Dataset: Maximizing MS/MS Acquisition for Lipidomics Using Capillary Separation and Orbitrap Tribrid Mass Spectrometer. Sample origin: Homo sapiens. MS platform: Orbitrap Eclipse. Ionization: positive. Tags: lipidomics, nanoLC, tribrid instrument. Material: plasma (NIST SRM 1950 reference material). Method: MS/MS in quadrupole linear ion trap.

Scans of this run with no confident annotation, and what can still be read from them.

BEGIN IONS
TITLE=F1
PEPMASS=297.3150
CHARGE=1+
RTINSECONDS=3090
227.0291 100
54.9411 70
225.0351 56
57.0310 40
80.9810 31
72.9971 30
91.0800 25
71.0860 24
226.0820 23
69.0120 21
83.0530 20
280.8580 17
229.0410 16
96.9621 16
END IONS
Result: Not annotated.

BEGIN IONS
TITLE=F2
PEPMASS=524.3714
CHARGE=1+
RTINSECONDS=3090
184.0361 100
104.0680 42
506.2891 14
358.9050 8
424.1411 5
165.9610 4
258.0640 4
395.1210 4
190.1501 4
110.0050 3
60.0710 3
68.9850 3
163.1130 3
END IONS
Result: Best ion formula, uncertain: C26H55NO7P+. Estimated probability 0.85.
Peaks: 184.0361 C4H11NO5P+

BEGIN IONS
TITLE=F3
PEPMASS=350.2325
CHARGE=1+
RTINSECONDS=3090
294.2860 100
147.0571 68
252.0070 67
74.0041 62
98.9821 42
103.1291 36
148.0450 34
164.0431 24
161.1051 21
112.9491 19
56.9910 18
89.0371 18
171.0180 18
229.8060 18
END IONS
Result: Best ion formula, uncertain: C20H32NO4+. Some main peaks are unassigned, so the spectrum may be mixed.

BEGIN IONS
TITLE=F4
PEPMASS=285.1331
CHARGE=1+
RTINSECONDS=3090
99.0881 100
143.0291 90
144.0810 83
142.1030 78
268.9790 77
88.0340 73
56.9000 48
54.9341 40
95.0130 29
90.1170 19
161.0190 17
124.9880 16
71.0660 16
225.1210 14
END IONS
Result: Unassigned.

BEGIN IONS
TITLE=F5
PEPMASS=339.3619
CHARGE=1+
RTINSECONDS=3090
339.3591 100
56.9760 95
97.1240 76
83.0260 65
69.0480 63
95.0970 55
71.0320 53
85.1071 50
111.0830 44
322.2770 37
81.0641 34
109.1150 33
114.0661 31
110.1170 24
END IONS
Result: No annotation.

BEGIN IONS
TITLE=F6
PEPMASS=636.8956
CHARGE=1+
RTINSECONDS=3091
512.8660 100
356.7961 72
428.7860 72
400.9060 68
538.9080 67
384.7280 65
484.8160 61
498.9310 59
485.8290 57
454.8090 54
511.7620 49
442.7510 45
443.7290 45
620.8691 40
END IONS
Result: Reads as inorganic or metal-containing ion. Estimated probability 0.65.

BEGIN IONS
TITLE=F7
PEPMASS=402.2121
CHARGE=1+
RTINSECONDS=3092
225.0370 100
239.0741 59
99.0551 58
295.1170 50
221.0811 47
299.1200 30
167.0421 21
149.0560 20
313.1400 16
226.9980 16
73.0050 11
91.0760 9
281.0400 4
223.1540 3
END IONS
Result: Reads as siloxane background ion. This scan alone may not settle the call. Estimated probability 0.93.

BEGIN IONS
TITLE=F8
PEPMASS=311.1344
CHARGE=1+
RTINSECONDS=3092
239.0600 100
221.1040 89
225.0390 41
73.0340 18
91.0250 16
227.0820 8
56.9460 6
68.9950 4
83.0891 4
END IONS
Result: Reads as siloxane background ion. This scan alone may not settle the call. Estimated probability 0.93.

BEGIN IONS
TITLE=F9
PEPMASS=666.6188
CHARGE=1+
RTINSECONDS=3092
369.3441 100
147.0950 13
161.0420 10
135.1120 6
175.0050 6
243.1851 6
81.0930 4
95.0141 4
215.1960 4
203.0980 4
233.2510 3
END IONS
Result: Best ion formula, uncertain: C45H80NO2+. Some main peaks are unassigned, so the spectrum may be mixed.

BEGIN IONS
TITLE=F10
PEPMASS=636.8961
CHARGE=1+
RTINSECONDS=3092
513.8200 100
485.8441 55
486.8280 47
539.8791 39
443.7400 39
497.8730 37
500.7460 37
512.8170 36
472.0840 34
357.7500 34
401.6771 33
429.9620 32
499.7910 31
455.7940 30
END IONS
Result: Reads as inorganic or metal-containing ion. Estimated probability 0.65.

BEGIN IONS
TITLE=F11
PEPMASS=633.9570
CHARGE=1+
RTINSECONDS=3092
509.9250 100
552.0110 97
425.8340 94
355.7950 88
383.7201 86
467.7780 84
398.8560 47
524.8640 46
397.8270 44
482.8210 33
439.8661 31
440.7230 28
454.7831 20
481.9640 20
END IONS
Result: Reads as inorganic or metal-containing ion. Estimated probability 0.65.

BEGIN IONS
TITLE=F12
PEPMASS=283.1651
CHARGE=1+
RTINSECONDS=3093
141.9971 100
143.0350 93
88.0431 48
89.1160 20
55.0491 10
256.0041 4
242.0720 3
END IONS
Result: Best ion formula, uncertain: C14H23N2O4+. This scan alone may not settle the call. Some main peaks are unassigned, so the spectrum may be mixed.

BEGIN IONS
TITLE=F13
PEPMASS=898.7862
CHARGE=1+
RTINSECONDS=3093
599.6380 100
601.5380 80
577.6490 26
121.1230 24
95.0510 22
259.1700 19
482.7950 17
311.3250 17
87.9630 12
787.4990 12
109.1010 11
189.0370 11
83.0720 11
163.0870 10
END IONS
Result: Best ion formula, uncertain: C57H104NO6+.

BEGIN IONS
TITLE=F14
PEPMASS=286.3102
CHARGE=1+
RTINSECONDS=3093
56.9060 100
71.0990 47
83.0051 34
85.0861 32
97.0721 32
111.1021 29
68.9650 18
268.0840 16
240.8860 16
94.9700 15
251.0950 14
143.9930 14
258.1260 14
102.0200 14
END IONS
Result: Best ion formula, uncertain: C18H40NO+. Some main peaks are unassigned, so the spectrum may be mixed.

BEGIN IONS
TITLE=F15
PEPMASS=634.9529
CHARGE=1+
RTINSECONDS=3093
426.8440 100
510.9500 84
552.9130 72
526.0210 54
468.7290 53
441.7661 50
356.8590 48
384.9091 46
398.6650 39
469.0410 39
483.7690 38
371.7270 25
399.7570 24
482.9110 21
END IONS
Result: Reads as inorganic or metal-containing ion. Estimated probability 0.65.
